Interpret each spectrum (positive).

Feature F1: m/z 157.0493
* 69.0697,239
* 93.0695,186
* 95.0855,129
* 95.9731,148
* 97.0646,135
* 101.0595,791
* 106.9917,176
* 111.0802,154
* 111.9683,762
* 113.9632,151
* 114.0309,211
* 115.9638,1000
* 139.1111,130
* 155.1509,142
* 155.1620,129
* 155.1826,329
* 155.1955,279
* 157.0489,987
Composition C7H9O4+; not identified further. Another ion of the same compound would help confirm this. tR 5.4 min.

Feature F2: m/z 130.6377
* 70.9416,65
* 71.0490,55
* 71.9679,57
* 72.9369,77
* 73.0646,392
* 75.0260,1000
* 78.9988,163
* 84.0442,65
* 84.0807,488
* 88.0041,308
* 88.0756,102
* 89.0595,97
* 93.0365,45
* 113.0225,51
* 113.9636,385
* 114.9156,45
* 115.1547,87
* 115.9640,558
No confident match or formula. tR 4.7 min.

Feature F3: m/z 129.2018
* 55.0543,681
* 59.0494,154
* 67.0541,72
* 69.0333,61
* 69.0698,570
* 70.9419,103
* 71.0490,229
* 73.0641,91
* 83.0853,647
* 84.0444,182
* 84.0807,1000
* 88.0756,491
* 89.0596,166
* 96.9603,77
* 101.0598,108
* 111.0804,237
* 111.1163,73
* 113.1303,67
Unknown. tR 4.6 min.

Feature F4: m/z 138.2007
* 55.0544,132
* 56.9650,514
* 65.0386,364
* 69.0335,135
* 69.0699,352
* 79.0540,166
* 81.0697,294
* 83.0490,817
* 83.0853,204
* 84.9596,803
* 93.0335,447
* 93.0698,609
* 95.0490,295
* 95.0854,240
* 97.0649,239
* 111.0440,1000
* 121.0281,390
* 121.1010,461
Unknown. tR 5.3 min.

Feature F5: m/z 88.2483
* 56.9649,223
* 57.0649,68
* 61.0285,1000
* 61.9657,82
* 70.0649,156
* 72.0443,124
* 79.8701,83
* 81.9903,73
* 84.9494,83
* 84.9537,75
Unassigned. tR 4.7 min.

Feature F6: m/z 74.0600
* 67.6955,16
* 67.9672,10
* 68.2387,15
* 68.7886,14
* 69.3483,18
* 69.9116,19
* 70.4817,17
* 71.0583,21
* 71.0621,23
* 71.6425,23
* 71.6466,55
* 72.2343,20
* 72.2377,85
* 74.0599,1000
Ion formula probably C3H8NO+. tR 4.9 min.

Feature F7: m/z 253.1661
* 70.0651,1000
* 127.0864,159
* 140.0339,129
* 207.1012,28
Formula candidates: C12H21N4O2+ 0.11. Low-mass fragments fit 70.0651 C4H8N+. Often a marker: 70.0651 (proline immonium); isomers are possible. tR 4.4 min.

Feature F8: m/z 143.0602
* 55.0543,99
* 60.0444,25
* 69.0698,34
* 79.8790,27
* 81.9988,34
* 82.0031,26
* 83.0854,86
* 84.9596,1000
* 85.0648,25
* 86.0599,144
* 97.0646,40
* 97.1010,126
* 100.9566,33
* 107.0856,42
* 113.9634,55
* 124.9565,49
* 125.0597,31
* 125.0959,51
Low-mass fragments fit 83.0854 C6H11+. tR 4.5 min.

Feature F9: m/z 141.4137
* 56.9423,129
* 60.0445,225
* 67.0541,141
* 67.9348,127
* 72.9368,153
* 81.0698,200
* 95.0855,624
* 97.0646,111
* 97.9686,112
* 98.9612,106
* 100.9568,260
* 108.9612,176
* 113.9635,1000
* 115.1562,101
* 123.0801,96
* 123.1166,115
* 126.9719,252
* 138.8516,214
No annotation. tR 4.6 min.

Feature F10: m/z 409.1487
* 107.0491,52 [C7H7O+]
* 110.0361,171 [C6H6O2+•]
* 125.0595,1000 [C7H9O2+]
* 135.0439,221 [C8H7O2+]
* 137.0595,165 [C8H9O2+]
* 146.9671,44
* 149.0596,295 [C9H9O2+]
* 151.0391,577 [C8H7O3+]
* 153.0541,69 [C8H9O3+]
* 163.0390,153 [C9H7O3+]
* 165.0546,333 [C9H9O3+]
* 167.0701,277 [C9H11O3+]
* 177.0549,363 [C10H9O3+]
* 195.0653,281 [C10H11O4+]
* 213.0756,191 [C10H13O5+]
* 258.9906,43
* 379.9648,55
* 380.8980,62
Ion C20H25O9+, likely [M+H]+ of C20H24O9; structure open. tR 5.2 min.
Chance of each structure for C20H24O9 [M+H]+: 8% COc1cc(C(=O)C(CO)Oc2ccc(C(O)C(O)CO)cc2OC)ccc1O (in silico); 3% COc1cc(C(O)C(CO)Oc2c(OC)cc(C(=O)CO)cc2OC)ccc1O; 89% none of these

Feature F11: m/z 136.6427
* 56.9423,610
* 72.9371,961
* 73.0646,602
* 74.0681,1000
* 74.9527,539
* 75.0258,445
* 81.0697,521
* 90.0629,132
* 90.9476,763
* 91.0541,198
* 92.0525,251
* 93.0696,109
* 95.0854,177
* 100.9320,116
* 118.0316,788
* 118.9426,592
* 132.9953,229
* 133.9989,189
Unknown. tR 5.1 min.

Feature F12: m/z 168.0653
* 84.9595,202
* 105.9628,66
* 106.8503,90
* 107.0853,79
* 107.9287,172
* 109.0282,457 [C6H5O2+ (C2H5NO lost)]
* 110.1443,174
* 126.0309,198 [C6H6O3+•]
* 126.9717,67
* 137.8562,212
* 141.0544,1000 [C7H9O3+ (HCN lost)]
* 146.0647,53
* 154.0257,87
* 160.8239,96
* 163.9125,65
* 164.8603,135
* 165.9652,127
* 168.0650,309 [C8H10NO3+ (precursor)]
Ion formula probably C8H10NO3+. tR 4.6 min.

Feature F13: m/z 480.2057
* 57.0334,21
* 71.0490,149 [C4H7O+]
* 85.0283,164 [C4H5O2+]
* 97.0282,1000 [C5H5O2+]
* 129.0543,55 [C6H9O3+]
* 151.0387,227 [C8H7O3+]
* 155.0698,115 [C8H11O3+]
* 181.0493,122 [C9H9O4+]
* 219.0642,45 [C12H11O4+]
* 247.0597,394 [C13H11O5+]
* 248.0629,22
Ion C20H34NO12+, likely [M+NH4]+ of C20H30O12; structure open. A better scan would help confirm this. tR 4.7 min.
Chance of each structure for C20H30O12 [M+NH4]+: 8% COc1ccc(OC2OC(COC3OC(C)C(O)C(O)C3O)C(O)C(O)C2O)cc1OC; 5% COc1ccc(OC2OC(CO)C(O)C(O)C2OC2OC(C)C(O)C(O)C2O)cc1OC (in silico); 87% none of these

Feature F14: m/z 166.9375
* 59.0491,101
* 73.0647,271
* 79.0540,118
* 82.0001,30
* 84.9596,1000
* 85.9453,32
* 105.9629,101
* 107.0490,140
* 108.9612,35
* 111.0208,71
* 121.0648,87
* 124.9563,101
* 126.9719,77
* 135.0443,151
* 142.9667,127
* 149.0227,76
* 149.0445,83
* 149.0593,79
No annotation. tR 5.1 min.

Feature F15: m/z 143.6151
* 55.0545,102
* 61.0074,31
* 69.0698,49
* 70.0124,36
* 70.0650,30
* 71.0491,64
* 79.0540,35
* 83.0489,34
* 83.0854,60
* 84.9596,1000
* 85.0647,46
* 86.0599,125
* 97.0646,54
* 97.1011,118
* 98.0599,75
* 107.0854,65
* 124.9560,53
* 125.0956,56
No annotation. tR 4.7 min.

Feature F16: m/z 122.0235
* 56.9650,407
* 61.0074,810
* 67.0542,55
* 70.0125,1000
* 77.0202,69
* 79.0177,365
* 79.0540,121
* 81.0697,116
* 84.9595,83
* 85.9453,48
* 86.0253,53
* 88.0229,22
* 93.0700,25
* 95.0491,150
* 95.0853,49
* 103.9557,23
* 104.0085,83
Composition C6H4NO2+; not identified further. Much of the strong signal is not assigned to this ion. tR 5.2 min.

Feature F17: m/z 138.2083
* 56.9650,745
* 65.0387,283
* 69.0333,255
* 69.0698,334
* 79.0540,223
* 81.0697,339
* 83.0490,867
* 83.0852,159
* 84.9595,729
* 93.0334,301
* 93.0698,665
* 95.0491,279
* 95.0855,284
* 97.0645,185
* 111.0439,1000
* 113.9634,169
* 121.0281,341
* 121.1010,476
Not annotated. tR 4.4 min.

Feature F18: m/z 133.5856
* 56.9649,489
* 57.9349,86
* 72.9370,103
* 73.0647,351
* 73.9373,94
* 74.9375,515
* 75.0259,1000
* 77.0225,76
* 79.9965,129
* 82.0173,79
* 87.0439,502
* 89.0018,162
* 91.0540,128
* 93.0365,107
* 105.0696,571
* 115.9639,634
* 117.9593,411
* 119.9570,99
Unassigned. tR 4.8 min.

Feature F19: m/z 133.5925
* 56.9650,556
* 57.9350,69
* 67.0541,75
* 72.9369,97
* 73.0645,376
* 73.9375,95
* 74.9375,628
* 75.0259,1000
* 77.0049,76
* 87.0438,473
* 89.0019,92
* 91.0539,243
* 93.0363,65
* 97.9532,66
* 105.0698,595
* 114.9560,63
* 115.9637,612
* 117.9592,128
No annotation. tR 4.8 min.

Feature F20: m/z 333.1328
* 128.1676,38
* 131.0331,135 [C5H7O4+]
* 133.9957,199
* 137.0594,972 [C8H9O2+]
* 142.8195,47
* 147.9271,38
* 149.0597,47 [C9H9O2+]
* 157.0567,73
* 158.9875,145
* 160.9527,41
* 162.9540,226
* 164.9812,60
* 164.9964,375
* 167.0698,1000 [C9H11O3+]
* 168.0742,37
* 169.1825,331
* 175.7842,44
* 185.1949,45
Composition C18H21O6+; not identified further. A better scan would help confirm this. tR 5.2 min.

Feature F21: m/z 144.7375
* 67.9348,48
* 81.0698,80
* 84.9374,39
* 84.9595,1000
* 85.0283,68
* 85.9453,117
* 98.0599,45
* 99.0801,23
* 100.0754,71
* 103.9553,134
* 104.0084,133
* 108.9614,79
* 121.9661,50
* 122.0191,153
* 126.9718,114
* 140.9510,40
No confident match or formula. tR 4.7 min.

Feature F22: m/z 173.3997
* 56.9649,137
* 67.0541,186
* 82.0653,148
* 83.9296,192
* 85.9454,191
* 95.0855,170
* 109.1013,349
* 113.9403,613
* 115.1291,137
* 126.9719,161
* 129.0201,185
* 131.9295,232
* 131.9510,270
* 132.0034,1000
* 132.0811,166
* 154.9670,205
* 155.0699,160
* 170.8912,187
Unassigned. tR 5.1 min.

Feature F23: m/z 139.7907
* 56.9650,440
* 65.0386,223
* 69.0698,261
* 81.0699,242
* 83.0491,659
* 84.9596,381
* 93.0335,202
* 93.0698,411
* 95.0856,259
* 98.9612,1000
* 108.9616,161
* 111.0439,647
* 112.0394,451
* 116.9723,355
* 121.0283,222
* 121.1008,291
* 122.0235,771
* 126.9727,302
No annotation. tR 5.1 min.

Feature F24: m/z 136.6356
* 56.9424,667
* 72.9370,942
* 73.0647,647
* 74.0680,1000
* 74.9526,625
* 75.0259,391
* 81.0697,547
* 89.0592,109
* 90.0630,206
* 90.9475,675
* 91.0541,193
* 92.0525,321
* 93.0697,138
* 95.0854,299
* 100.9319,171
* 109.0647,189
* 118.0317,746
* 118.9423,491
Unassigned. tR 4.8 min.

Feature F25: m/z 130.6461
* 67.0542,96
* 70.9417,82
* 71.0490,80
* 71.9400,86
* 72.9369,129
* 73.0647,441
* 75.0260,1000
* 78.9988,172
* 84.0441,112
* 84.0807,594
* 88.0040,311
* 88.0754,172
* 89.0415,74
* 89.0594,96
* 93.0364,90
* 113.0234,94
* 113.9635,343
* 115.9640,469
Unknown. tR 4.4 min.

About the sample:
The study covers: Aspergillaceae sp., Meruliaceae sp.
Mass spectrometer: Q Exactive Plus
Preparation in this study: Swabs extracted in ethanol, dried and reconstituted in 5% acetonitrile/water with 0.1% formic acid; wood shavings (20 mg) extracted in 50/50 methanol/water overnight; reversed-phase LC-MS/MS on Q Exactive Plus.
Material: unwetted wood shavings
Extract: 50/50 methanol/water
Data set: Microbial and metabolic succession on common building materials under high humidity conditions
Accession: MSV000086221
